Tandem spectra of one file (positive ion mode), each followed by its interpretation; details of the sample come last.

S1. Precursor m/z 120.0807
52.019	42	C3H2N+ (loss of C5H8)
56.050	75	C3H6N+ (loss of C5H4)
74.060	84
92.002	25
97.117	18
102.071	18
103.054	44	C8H7+ (loss of NH3)
120.081	100	C8H10N+ (precursor)
ID: Ion formula C8H10N+; adduct and structure open. Another ion of the same compound would help confirm this. Estimated probability 0.98. The spectrum may be mixed. Retention 23.9 min. Energy setting: 53.

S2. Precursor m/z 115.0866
56.050	29	C3H6N+ (loss of C2H5NO)
57.034	8	C3H5O+ (loss of C2H6N2)
57.070	29	C4H9+ (loss of CH2N2O)
70.065	70	C4H8N+ (loss of CH3NO)
74.060	96	C3H8NO+ (loss of C2H3N)
74.097	100
75.044	9
87.069	6
87.075	12
105.085	5
ID: Ion formula C5H11N2O+; adduct and structure open. Estimated probability 1.00. The spectrum may be mixed. Retention 18.7 min. Energy setting: 53.

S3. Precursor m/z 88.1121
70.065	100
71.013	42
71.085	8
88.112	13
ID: Ion formula C5H14N+; adduct and structure open. The spectrum may be mixed. Retention 21.4 min. Energy setting: 53.

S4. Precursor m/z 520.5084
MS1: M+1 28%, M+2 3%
53.002	8	C3HO+
55.055	21	C4H7+
57.070	8	C4H9+
67.054	28	C5H7+
69.070	9	C5H9+
79.054	16	C6H7+
81.070	14	C6H9+
82.065	14	C5H8N+
91.054	9	C7H7+
92.002	9
95.086	8	C7H11+
264.266	13
398.995	8
520.510	100	C34H66NO2+ (precursor)
ID: Tentatively the lipid Cer 34:1;O2 (C34H67NO3, [M+H-H2O]+). Estimated probability 0.64. Retention 18.0 min. Energy setting: 53.

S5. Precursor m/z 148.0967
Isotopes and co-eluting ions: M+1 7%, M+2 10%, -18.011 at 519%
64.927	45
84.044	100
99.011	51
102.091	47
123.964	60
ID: Ion formula C6H14NO3+; adduct and structure open. Much of the strong signal is not assigned to this ion. Retention 25.8 min. Energy setting: 53.

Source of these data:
Source: Mus musculus
Instrument: Thermo Q Exactive Orbitrap
Study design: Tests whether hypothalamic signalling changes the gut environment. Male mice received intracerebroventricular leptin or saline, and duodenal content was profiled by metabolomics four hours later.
Treatment: vehicle (saline)
Material: duodenum intestinal content
Time: 4 h after injection
Run details: chromatography: HILIC; Merck SeQuant ZIC-HILIC (150 x 2.1 mm, 5 µm); treatment group: Vehicle
Study: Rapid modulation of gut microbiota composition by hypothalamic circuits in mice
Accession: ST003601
